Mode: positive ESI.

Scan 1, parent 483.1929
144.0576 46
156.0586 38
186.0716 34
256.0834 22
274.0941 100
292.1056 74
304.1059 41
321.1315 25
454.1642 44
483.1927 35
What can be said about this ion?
Likely calcium adduct ion: CaC17H37N3O8S+. tR 127 s.

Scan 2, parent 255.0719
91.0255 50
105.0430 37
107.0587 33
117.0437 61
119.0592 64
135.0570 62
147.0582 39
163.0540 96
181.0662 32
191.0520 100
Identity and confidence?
Formula: undetermined. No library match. tR 139 s.

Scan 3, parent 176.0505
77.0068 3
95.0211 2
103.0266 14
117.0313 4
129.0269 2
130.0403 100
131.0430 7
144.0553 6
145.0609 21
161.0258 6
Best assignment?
Formula: undetermined. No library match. tR 140 s.

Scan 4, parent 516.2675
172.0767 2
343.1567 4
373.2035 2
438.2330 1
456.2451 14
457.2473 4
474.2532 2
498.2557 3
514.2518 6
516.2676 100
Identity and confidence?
Neutral losses: H2O to 498.2557, C2H4O2 to 456.2451. Formula: undetermined. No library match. tR 153 s.

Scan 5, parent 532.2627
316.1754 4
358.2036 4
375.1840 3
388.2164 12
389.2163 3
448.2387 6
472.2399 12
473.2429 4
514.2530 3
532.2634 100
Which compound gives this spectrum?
Neutral losses: H2O to 514.2530, C2H4O2 to 472.2399. Formula: undetermined. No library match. tR 156 s.

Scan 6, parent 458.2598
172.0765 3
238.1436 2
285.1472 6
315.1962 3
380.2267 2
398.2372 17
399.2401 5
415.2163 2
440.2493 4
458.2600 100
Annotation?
Neutral losses: H2O to 440.2493, C2H4O2 to 398.2372. Formula: undetermined. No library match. tR 160 s.

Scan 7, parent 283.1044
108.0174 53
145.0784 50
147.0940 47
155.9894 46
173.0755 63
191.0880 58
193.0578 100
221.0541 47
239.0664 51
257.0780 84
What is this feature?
Formula: undetermined. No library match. tR 164 s.

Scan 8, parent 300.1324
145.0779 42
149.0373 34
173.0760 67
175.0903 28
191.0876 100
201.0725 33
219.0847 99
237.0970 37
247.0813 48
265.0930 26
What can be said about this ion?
Formula candidates: C14H17F3N3O+ (59% of fragment height). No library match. tR 169 s.

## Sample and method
Species: Cortinarius cacaocolor
Acquired on: impact HD
Material: mushroom fruiting body tissue
Extract: methanol
Setting: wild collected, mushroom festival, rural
Data set: Mount Pisgah Mushrooms 2019 Samples
Tags: Mushrooms, Mount Pisgah
Accession: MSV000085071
